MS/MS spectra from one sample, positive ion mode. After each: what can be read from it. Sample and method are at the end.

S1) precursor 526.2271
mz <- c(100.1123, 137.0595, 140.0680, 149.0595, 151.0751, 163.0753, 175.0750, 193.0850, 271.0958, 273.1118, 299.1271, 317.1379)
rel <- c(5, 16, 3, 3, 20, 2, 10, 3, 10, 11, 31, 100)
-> Peaks explained: 317.1379 C18H21O5+, 151.0751 C9H11O2+. [M+NH4]+ of C25H32O11; a weak lead is 4,7'-Epoxy-3'-methoxy-4',5,9,9'-lignanetetrol 9'-glucoside, COc1cc(C2Oc3c(O)cc(CCCO)cc3C2COC2OC(CO)C(O)C(O)C2O)ccc1O or something close to it. Likely class: 2-arylbenzofuran flavonoids. Estimated probability 0.52. It comes off at 4.0 min.
Possible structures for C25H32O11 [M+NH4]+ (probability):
  4,7'-Epoxy-3'-methoxy-4',5,9,9'-lignanetetrol 9'-glucoside, COc1cc(C2Oc3c(O)cc(CCCO)cc3C2COC2OC(CO)C(O)C(O)C2O)ccc1O 0.28
  Massonianoside D, COc1cc(C2Oc3c(O)cc(CCCO)cc3C2CO)ccc1OC1OC(CO)C(O)C(O)C1O 0.04
  something else 0.68

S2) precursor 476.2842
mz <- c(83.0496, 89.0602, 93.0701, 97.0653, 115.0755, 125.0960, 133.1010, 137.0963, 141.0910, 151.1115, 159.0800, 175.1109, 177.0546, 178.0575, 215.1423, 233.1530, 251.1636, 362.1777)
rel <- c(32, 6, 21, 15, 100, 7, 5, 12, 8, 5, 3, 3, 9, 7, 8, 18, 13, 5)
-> Ion formula probably C23H42NO9+. Estimated probability 0.51. It comes off at 4.1 min.

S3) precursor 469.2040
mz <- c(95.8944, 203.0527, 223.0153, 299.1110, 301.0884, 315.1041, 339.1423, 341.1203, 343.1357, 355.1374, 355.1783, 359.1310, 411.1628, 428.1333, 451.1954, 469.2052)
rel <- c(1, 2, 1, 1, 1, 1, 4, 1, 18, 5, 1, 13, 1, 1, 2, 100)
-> Neutral losses: H2O to 451.1954. Ion formula probably C21H34NaO10+. Estimated probability 0.83. It comes off at 3.9 min.

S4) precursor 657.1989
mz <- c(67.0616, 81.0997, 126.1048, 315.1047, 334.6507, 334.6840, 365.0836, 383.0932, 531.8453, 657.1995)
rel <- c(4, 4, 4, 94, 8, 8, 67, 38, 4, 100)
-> Composition C27H38NaO17+; not identified further. Another ion of the same compound would help confirm this. It comes off at 4.0 min.

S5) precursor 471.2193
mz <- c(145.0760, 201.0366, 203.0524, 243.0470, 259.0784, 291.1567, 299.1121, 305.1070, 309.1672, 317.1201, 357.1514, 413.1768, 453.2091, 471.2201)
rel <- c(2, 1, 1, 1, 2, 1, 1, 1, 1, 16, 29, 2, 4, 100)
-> Composition C21H36NaO10+; not identified further. A better scan would help confirm this. It comes off at 4.1 min.

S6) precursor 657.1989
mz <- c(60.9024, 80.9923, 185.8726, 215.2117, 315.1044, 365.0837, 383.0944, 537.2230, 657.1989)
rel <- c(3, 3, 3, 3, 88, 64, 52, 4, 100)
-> Composition C27H38NaO17+; not identified further. Another ion of the same compound would help confirm this. It comes off at 4.0 min.

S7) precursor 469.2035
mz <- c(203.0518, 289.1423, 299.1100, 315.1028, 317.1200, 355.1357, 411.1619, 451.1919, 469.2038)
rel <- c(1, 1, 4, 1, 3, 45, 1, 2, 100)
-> Ion formula probably C21H34NaO10+. A better scan would help confirm this. It comes off at 4.0 min.

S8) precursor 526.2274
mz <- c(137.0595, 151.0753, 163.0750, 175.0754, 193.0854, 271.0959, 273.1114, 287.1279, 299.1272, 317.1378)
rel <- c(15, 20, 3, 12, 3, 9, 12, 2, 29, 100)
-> Main product ions: 175.0754 C11H11O2+, 151.0753 C9H11O2+, 137.0595 C8H9O2+. Composition C25H36NO11+; not identified further. It comes off at 3.8 min.

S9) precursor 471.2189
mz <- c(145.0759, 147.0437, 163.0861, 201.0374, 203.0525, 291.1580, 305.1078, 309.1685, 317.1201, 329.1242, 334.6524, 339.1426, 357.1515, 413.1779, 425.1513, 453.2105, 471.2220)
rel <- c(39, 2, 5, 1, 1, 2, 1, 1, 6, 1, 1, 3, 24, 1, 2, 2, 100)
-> Composition C21H36NaO10+; not identified further. A better scan would help confirm this. It comes off at 4.0 min.

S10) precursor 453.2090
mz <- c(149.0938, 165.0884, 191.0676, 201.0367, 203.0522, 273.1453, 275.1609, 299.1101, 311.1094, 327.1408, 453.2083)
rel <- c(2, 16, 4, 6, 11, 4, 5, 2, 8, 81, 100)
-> Ion C21H34NaO9+, likely [M+Na]+ of C21H34O9; structure open. It comes off at 4.1 min.

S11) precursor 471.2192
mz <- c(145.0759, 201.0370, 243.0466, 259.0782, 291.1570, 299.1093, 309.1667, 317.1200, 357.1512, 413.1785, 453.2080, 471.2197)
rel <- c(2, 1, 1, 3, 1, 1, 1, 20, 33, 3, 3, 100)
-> Ion formula probably C21H36NaO10+. A better scan would help confirm this. It comes off at 4.0 min.

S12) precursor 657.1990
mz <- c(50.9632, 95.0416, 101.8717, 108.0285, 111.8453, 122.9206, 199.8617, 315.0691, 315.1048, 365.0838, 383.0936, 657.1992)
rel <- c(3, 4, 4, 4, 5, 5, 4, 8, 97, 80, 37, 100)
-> Ion C27H38NaO17+, likely [M+Na]+ of C27H38O17; structure open. Likely class: Tannins. Another ion of the same compound would help confirm this. Estimated probability 0.89. It comes off at 4.0 min.

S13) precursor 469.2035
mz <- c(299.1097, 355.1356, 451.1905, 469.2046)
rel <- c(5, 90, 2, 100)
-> Ion formula probably C21H34NaO10+. A better scan would help confirm this. It comes off at 4.0 min.

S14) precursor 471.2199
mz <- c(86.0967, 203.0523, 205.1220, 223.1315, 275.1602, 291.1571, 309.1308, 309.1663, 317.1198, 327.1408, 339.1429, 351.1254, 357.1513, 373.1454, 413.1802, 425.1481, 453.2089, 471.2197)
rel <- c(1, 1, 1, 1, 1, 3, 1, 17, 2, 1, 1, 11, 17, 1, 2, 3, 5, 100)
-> Neutral losses: C6H12O6 to 291.1571. Peaks explained: 453.2089 C21H34NaO9+, 339.1429 C15H24NaO7+, 309.1308 C14H22NaO6+, 291.1571 C15H24NaO4+, 205.1220 C13H17O2+, 203.0523 C6H12NaO6+. Ion C21H36NaO10+, likely [M+Na]+ of C21H36O10; structure open. It comes off at 4.2 min.

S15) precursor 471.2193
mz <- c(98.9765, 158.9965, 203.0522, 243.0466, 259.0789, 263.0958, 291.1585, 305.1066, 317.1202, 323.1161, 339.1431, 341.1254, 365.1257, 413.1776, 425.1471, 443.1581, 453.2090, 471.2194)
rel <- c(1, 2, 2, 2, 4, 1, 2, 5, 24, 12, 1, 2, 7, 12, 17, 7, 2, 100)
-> Composition C21H36NaO10+; not identified further. A better scan would help confirm this. It comes off at 3.9 min.

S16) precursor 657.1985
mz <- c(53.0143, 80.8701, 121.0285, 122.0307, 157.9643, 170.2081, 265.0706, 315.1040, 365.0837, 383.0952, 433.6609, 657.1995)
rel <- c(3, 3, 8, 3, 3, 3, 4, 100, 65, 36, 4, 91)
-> Composition C27H38NaO17+; not identified further. Another ion of the same compound would help confirm this. It comes off at 4.0 min.

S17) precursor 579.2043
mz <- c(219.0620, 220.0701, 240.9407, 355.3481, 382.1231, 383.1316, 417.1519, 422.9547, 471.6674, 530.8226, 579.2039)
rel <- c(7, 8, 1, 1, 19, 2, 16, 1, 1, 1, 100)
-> Neutral losses: C6H10O5 to 417.1519. Ion C26H36NaO13+, likely [M+Na]+ of C26H36O13; structure open. A better scan would help confirm this. Estimated probability 0.93. It comes off at 4.1 min.

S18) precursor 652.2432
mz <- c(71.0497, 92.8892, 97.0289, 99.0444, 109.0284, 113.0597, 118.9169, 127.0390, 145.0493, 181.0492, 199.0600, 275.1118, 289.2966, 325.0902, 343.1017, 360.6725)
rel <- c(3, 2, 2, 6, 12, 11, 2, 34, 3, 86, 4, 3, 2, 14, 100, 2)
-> Ion C27H42NO17+, likely [M+NH4]+ of C27H38O17; structure open. Estimated probability 0.96. It comes off at 4.0 min.

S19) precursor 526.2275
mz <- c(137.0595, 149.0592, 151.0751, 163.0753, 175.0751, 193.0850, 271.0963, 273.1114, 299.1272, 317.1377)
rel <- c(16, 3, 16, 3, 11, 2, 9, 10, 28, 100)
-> Assigned ions: 271.0963 C16H15O4+, 175.0751 C11H11O2+, 151.0751 C9H11O2+, 137.0595 C8H9O2+. Composition C25H36NO11+; not identified further. It comes off at 4.0 min.

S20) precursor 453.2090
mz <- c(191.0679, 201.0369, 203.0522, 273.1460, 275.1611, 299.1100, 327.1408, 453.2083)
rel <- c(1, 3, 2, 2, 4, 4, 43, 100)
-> Fragment formulas: 299.1100 C12H20NaO7+, 273.1460 C15H22NaO3+, 203.0522 C6H12NaO6+, 201.0369 C6H10NaO6+. Ion C21H34NaO9+, likely [M+Na]+ of C21H34O9; structure open. It comes off at 4.1 min.

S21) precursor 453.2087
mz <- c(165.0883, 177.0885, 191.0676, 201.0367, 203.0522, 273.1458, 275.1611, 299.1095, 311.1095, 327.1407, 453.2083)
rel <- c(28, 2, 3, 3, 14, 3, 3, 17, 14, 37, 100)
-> Ion C21H34NaO9+, likely [M+Na]+ of C21H34O9; structure open. It comes off at 4.1 min.

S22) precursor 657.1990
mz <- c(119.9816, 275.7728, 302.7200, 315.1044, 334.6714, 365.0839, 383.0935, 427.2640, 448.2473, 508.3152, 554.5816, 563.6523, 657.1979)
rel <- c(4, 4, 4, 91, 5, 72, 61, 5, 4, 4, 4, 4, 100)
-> Composition C27H38NaO17+; not identified further. Another ion of the same compound would help confirm this. It comes off at 4.1 min.

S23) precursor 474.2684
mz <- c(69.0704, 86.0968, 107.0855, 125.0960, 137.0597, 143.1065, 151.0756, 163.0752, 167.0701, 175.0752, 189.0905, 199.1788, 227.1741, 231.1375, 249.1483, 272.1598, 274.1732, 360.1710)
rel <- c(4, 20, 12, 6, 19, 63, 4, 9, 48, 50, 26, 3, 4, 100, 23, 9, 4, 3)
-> Fragments with one fitting formula: 107.0855 C8H11+, 86.0968 C5H12N+. Commonly read as 86.0968 (leucine or isoleucine immonium), though other structures fit. It comes off at 4.0 min.

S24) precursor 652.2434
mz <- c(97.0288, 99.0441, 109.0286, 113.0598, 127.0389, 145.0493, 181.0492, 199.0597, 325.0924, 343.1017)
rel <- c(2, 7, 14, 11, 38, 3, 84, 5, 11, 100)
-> Ion C27H42NO17+, likely [M+NH4]+ of C27H38O17; structure open. Estimated probability 0.96. It comes off at 4.0 min.

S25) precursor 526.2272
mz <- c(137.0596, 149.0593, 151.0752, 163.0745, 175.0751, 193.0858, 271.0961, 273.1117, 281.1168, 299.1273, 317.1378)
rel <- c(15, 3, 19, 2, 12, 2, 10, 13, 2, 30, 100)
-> Composition C25H36NO11+; not identified further. It comes off at 4.0 min.

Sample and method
Organism: Thymus praecox
Acquired on: Orbitrap Fusion
Sample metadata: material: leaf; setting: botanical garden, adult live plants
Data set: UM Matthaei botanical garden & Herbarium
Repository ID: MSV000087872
